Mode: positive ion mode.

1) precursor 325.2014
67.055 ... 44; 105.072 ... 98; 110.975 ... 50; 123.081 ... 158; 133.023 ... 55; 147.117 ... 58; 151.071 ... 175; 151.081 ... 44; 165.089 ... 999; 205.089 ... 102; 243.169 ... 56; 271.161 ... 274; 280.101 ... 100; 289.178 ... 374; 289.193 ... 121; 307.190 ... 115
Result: Best ion formula, uncertain: C18H29O5+. The call may need more than this one scan. Some main peaks are unassigned, so the spectrum may be mixed. RT 24.4 min.

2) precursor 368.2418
101.059 ... 202 <C5H9O2+>; 107.087 ... 83; 109.078 ... 84; 121.108 ... 88; 195.095 ... 75; 198.049 ... 75; 204.839 ... 153; 215.826 ... 118; 305.176 ... 999 <C18H25O4+ loss of C2H9NO>; 323.236 ... 144
Result: Best ion formula, uncertain: C20H34NO5+. RT 24.3 min.

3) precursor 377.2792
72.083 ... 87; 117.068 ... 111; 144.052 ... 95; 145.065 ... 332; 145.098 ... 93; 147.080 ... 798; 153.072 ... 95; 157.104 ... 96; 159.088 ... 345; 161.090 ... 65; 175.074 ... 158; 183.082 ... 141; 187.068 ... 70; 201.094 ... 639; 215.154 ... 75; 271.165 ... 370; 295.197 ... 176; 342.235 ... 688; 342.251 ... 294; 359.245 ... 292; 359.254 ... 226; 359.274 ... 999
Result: Best ion formula, uncertain: C22H37N2O3+. Some main peaks are unassigned, so the spectrum may be mixed. RT 24.1 min.

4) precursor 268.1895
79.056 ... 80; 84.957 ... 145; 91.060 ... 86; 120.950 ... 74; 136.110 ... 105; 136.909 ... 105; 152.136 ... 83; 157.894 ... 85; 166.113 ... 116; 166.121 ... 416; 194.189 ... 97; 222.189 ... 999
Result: Best ion formula, uncertain: C15H26NO3+. Some main peaks are unassigned, so the spectrum may be mixed. RT 24.3 min.

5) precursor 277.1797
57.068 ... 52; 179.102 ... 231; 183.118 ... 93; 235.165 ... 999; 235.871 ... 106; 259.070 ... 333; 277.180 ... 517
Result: Ion formula C17H25O3+; adduct and structure open. This scan alone may not settle the call. Some main peaks are unassigned, so the spectrum may be mixed. RT 24.4 min.

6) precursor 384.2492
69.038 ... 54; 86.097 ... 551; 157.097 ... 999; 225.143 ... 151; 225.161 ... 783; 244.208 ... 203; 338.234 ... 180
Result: Tentative formulas, best first: C19H34N3O5+ 0.56. Top candidate: [M+H]+ of C19H33N3O5. Assuming C19H34N3O5+: fragments: 244.208 C17H26N+, 225.161 C12H21N2O2+, 225.143 C8H21N2O5+, 157.097 C7H13N2O2+, 86.097 C5H12N+. RT 24.5 min.

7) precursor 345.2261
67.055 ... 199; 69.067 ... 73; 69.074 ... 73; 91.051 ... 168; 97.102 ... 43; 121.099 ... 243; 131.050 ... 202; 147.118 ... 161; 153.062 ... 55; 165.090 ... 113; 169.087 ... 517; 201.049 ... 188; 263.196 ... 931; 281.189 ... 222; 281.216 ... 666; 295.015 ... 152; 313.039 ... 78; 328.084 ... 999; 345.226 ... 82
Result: Fragments with one fitting formula: 147.118 C11H15+, 67.055 C5H7+. RT 24.5 min.

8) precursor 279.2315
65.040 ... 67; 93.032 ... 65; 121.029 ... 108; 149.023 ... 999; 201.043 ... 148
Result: Best ion formula, uncertain: C18H31O2+. The call may need more than this one scan. Some main peaks are unassigned, so the spectrum may be mixed. RT 24.6 min.

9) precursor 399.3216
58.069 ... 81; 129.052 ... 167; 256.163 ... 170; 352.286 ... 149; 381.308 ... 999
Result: Best ion formula, uncertain: C22H43N2O4+. This ion alone may not settle the call. RT 24.2 min.

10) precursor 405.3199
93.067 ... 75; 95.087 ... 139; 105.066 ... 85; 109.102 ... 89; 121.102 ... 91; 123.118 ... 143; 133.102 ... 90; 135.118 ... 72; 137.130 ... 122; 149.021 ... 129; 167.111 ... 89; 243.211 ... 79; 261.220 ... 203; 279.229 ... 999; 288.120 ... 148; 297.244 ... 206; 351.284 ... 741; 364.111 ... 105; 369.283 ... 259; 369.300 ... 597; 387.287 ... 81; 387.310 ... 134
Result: Best ion formula, uncertain: C22H45O6+. Some main peaks are unassigned, so the spectrum may be mixed. RT 24.3 min.

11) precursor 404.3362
81.072 ... 85; 95.082 ... 46; 109.065 ... 158 <C7H9O+>; 147.116 ... 57 <C11H15+>; 160.987 ... 77; 209.197 ... 88; 269.229 ... 55; 305.251 ... 585; 323.259 ... 241 <C20H35O3+ loss of C2H11NO2>; 341.269 ... 999 <C20H37O4+ loss of C2H9NO>
Result: Best ion formula, uncertain: C22H46NO5+. RT 24.2 min.

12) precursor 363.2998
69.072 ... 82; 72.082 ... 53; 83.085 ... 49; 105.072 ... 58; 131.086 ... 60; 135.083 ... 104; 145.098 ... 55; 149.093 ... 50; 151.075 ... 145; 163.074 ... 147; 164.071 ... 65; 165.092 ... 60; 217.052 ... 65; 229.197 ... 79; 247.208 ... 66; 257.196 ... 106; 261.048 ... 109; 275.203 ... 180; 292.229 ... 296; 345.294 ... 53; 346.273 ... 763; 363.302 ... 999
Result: Neutral losses: NH3 to 346.273. Tentative formulas, best first: C22H39N2O2+ 0.95. Top candidate: [M+H]+ of C22H38N2O2. Assuming C22H39N2O2+: main product ions: 346.273 C22H36NO2+, 292.229 C18H30NO2+, 247.208 C17H27O+, 165.092 C10H13O2+, 164.071 C9H10NO2+, 151.075 C9H11O2+, 145.098 C6H13N2O2+, 131.086 C10H11+, 83.085 C6H11+. RT 24.5 min.

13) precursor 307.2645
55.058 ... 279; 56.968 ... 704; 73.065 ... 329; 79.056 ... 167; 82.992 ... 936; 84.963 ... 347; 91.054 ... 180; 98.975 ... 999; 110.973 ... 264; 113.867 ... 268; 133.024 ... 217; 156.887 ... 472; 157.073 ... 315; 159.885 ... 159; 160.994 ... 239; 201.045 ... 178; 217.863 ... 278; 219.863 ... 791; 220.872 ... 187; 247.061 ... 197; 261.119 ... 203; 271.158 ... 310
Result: Best ion formula, uncertain: C16H36NO4+. What was isolated is the M+1 isotope of that ion. RT 24.5 min.

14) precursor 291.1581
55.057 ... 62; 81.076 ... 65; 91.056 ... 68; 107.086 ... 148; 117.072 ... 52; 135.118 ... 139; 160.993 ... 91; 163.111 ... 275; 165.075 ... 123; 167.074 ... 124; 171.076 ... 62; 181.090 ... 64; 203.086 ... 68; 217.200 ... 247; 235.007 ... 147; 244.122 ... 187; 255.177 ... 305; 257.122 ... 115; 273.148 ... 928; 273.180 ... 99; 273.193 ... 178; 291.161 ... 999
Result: Ion C17H23O4+, likely [M+H]+ of C17H22O4; structure open. RT 24.4 min.

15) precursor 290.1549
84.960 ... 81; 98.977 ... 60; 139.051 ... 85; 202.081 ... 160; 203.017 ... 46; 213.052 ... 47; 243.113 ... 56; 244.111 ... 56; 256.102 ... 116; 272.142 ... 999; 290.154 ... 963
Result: Tentative formulas, best first: C20H20NO+ 0.57. Top candidate: [M+H]+ of C20H19NO. RT 24.4 min.

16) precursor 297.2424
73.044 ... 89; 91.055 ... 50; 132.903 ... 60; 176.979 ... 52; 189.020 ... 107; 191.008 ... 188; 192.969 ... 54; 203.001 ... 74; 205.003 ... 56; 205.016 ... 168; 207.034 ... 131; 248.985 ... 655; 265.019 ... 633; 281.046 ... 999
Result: Reads as siloxane background ion. RT 24.6 min.

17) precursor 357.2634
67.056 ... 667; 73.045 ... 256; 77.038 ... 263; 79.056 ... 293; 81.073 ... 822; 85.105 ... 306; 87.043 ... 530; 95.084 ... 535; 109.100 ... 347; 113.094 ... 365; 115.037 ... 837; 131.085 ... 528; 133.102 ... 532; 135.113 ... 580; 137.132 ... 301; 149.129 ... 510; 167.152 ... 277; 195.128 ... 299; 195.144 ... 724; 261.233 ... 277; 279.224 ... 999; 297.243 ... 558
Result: Best ion formula, uncertain: C20H37O5+. Some main peaks are unassigned, so the spectrum may be mixed. RT 24.6 min.

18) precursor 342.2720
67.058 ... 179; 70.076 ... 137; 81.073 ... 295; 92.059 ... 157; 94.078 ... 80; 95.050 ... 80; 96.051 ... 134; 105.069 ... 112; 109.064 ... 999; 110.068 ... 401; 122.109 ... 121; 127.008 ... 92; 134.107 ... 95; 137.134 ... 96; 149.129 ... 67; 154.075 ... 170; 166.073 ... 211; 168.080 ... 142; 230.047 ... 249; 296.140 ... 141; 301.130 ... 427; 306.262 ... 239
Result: Best ion formula, uncertain: C20H37O4+. What was isolated is the M+1 isotope of that ion. RT 24.2 min.

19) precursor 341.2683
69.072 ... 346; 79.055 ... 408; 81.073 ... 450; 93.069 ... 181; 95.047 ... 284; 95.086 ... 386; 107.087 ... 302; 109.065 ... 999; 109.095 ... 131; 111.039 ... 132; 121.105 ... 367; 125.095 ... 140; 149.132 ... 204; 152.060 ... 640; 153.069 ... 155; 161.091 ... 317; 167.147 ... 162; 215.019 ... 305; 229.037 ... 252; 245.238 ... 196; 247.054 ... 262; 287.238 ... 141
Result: Best ion formula, uncertain: C20H37O4+. RT 24.2 min.

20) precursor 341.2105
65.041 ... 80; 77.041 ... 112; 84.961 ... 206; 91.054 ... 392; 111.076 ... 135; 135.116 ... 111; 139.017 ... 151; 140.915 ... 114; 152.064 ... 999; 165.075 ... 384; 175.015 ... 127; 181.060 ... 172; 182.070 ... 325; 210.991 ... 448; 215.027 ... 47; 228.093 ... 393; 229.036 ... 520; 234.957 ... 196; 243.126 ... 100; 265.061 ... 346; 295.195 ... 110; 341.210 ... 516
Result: Ion C22H29O3+, likely [M+H]+ of C22H28O3; structure open. Some main peaks are unassigned, so the spectrum may be mixed. RT 24.6 min.

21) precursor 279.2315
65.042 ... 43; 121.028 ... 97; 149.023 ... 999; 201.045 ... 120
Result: Best ion formula, uncertain: C18H31O2+. The call may need more than this one scan. Some main peaks are unassigned, so the spectrum may be mixed. RT 24.3 min.

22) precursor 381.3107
55.061 ... 69; 72.083 ... 59; 91.054 ... 53 <C7H7+>; 123.073 ... 41; 135.077 ... 129 <C4H11N2O3+>; 145.106 ... 45; 149.095 ... 68 <C10H13O+>; 163.073 ... 101; 163.110 ... 178; 165.097 ... 95; 229.189 ... 42; 257.170 ... 45; 275.203 ... 169; 292.224 ... 135; 292.245 ... 48; 346.260 ... 216; 346.280 ... 259; 363.272 ... 88; 363.304 ... 999 <C22H39N2O2+ loss of H2O>
Result: Ion C22H41N2O3+, likely [M+H]+ of C22H40N2O3; structure open. RT 24.6 min.

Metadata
Source given for the study: vinegar
Acquired on: Agilent 5977B,  TripleTOF5600
Material: commercial vinegar
Project: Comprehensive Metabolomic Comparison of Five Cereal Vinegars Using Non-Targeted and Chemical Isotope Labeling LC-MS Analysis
